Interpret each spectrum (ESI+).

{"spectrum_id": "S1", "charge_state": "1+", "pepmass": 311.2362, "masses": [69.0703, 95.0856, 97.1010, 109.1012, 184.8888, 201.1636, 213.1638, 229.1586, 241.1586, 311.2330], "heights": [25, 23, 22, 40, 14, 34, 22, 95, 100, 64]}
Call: Tentative formulas, best first: C22H31O+, score 0.89. If C22H31O+: peaks explained: 241.1586 C17H21O+, 229.1586 C16H21O+, 213.1638 C16H21+, 201.1636 C15H21+, 109.1012 C8H13+, 97.1010 C7H13+, 95.0856 C7H11+, 69.0703 C5H9+. Elutes at 457 s.

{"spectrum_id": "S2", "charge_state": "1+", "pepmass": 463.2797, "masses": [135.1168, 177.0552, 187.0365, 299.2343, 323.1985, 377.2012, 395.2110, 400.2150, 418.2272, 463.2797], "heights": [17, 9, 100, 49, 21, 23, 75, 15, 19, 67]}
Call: Small ions: 135.1168 C10H15+. Elutes at 447 s.

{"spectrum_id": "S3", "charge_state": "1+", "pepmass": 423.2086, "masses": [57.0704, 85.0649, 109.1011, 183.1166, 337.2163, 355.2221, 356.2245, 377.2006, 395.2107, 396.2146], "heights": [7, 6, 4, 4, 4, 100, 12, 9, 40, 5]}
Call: Small ions: 85.0649 C5H9O+, 57.0704 C4H9+. Elutes at 449 s.

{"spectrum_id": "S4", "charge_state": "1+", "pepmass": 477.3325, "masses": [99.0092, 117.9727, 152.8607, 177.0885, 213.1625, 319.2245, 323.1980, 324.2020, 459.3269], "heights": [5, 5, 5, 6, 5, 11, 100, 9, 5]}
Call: Tentative composition C30H46NaO3+. Elutes at 467 s.
Peaks:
177.0885: C9H14NaO2+
319.2245: C18H32NaO3+ loss of C12H14
323.1980: C20H28NaO2+ loss of C10H18O

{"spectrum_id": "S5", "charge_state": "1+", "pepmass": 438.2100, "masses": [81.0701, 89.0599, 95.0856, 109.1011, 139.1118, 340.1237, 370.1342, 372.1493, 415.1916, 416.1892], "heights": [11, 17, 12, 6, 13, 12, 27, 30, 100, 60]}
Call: Small ions: 139.1118 C9H15O+, 109.1011 C8H13+, 95.0856 C7H11+, 89.0599 C4H9O2+, 81.0701 C6H9+. Elutes at 452 s.

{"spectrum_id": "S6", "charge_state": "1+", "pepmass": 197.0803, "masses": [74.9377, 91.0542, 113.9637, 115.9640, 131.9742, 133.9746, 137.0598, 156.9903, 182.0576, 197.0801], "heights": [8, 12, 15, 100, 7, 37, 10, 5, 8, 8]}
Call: Tentative composition C10H13O4+. The call may need more than this one scan. Much of the strong signal is not assigned to this ion. Elutes at 475 s.

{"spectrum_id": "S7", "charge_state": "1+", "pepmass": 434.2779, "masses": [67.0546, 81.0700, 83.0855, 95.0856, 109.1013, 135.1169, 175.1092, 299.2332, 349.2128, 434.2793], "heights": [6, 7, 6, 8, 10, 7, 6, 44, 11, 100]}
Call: Small ions: 135.1169 C10H15+, 109.1013 C8H13+, 95.0856 C7H11+, 83.0855 C6H11+, 81.0700 C6H9+, 67.0546 C5H7+. Elutes at 448 s.

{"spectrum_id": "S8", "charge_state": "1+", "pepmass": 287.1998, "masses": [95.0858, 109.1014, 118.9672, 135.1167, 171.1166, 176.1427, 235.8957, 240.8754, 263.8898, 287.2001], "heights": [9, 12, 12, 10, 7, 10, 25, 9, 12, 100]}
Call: Tentative composition C19H27O2+. Possibly formed in the source. Elutes at 475 s.

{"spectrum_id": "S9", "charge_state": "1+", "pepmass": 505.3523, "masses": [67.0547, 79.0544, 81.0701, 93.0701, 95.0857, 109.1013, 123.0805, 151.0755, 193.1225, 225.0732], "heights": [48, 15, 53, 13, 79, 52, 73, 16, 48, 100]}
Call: Small ions: 151.0755 C9H11O2+, 123.0805 C8H11O+, 109.1013 C8H13+, 95.0857 C7H11+, 93.0701 C7H9+, 81.0701 C6H9+, 79.0544 C6H7+, 67.0547 C5H7+. Elutes at 417 s.

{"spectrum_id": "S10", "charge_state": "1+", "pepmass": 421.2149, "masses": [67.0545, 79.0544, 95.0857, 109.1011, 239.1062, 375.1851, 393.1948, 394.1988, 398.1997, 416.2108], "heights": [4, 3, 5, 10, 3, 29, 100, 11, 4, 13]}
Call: Small ions: 109.1011 C8H13+, 95.0857 C7H11+. Elutes at 420 s.

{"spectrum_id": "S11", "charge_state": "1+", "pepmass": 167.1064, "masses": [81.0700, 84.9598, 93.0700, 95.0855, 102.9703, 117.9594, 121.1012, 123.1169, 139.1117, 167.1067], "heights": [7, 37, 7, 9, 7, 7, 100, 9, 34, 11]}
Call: Ion C10H15O2+, likely [M+H]+ of C10H14O2; structure open. Elutes at 450 s.
Peaks:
81.0700: C6H9+ loss of C4H6O2
93.0700: C7H9+ loss of C3H6O2
95.0855: C7H11+ loss of C3H4O2
121.1012: C9H13+ loss of CH2O2
123.1169: C9H15+ loss of CO2
139.1117: C9H15O+ loss of CO
167.1067: C10H15O2+ (precursor)

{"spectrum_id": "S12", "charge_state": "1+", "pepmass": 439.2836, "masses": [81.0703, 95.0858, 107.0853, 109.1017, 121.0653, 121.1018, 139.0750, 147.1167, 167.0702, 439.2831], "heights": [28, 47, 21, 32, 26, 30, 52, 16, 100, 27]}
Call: Tentative composition C28H39O4+. Another ion of the same compound would help confirm this. Elutes at 443 s.
Peaks:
81.0703: C6H9+
95.0858: C7H11+
107.0853: C8H11+
109.1017: C8H13+
121.0653: C8H9O+
121.1018: C9H13+
139.0750: C8H11O2+
147.1167: C11H15+
167.0702: C9H11O3+
439.2831: C28H39O4+ (precursor)

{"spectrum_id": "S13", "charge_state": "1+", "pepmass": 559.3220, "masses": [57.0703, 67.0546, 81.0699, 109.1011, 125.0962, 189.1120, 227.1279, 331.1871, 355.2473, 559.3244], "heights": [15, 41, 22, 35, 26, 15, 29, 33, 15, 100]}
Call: Tentative formulas, best first: C27H47N2O10+, score 0.62. If C27H47N2O10+: fragments: 355.2473 C20H35O5+, 331.1871 C15H27N2O6+, 227.1279 C12H19O4+, 189.1120 C9H17O4+, 125.0962 C8H13O+, 109.1011 C8H13+, 81.0699 C6H9+, 67.0546 C5H7+, 57.0703 C4H9+. Elutes at 435 s.

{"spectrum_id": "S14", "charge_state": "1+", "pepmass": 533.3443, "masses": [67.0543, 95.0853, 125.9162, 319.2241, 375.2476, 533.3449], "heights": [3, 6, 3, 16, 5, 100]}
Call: Tentative composition C29H50NaO7+. Elutes at 457 s.
Peaks:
67.0543: C5H7+
95.0853: C7H11+
319.2241: C18H32NaO3+
533.3449: C29H50NaO7+ (precursor)

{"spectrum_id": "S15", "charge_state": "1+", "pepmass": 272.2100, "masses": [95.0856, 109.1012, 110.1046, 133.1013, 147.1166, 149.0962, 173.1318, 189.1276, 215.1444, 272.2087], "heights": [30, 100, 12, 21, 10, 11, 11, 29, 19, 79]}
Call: Small ions: 147.1166 C11H15+, 133.1013 C10H13+, 109.1012 C8H13+, 95.0856 C7H11+. Elutes at 424 s.

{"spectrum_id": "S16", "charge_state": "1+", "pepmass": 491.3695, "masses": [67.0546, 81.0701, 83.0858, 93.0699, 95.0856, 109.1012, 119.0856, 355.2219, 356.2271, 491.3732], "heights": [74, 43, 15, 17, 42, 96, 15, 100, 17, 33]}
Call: Small ions: 119.0856 C9H11+, 109.1012 C8H13+, 95.0856 C7H11+, 93.0699 C7H9+, 83.0858 C6H11+, 81.0701 C6H9+, 67.0546 C5H7+. Elutes at 447 s.

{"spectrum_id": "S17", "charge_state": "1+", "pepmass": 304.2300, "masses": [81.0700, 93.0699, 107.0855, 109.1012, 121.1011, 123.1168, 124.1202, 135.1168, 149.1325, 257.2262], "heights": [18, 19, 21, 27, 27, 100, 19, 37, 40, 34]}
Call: Small ions: 93.0699 C7H9+, 81.0700 C6H9+. Tentative formulas, best first: C16H34NO2S+, score 0.09. Elutes at 445 s.

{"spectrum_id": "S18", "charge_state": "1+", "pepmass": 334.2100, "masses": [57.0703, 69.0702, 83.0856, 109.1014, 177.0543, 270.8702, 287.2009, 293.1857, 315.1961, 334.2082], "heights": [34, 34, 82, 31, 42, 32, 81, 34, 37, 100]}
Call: Small ions: 109.1014 C8H13+, 83.0856 C6H11+, 69.0702 C5H9+, 57.0703 C4H9+. Elutes at 430 s.

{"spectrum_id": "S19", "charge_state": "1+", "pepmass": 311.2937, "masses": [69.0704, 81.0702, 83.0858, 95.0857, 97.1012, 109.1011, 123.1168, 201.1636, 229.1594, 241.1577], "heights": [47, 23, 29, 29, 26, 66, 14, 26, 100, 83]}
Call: Composition C20H39O2+; not identified further. Elutes at 456 s.
Candidates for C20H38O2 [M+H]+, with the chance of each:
oleyl acetate, CCCCCCCCC=CCCCCCCCCOC(C)=O 0.25
2-[(9Z,12Z)-octadeca-9,12-dienoxy]ethanol, CCCCCC=CCC=CCCCCCCCCOCCO 0.14
CCC(C)(O)CCC1C(C)(O)CCC2C(C)(C)CCCC21C 0.06
something else 0.55
Peaks:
69.0704: C5H9+
81.0702: C6H9+
83.0858: C6H11+
95.0857: C7H11+
97.1012: C7H13+
109.1011: C8H13+
123.1168: C9H15+ loss of C11H24O2

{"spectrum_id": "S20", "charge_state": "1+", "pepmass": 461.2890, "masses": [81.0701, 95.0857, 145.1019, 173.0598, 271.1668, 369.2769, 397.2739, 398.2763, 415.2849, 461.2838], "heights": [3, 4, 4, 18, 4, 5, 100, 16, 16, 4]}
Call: Likely CC(C)(CCCCc1ccc(CCCc2ccc(CCCCC(C)(C)C(=O)O)o2)o1)C(=O)O (C27H40O6, [M+H]+). Elutes at 415 s.
Candidates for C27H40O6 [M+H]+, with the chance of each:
CC(C)(CCCCc1ccc(CCCc2ccc(CCCCC(C)(C)C(=O)O)o2)o1)C(=O)O 0.72
something else 0.28
Peaks:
173.0598: C11H9O2+
397.2739: C26H37O3+ loss of CH2O2 + H2O
415.2849: C26H39O4+ loss of CH2O2

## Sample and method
Instrument: Q Exactive
Preparation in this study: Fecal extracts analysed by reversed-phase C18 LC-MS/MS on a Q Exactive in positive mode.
Run details: run type: medium control
Project: ONR Primary - Rat - fecal
Tags: ONR, Stool, metabolomics, sleep, GNPS
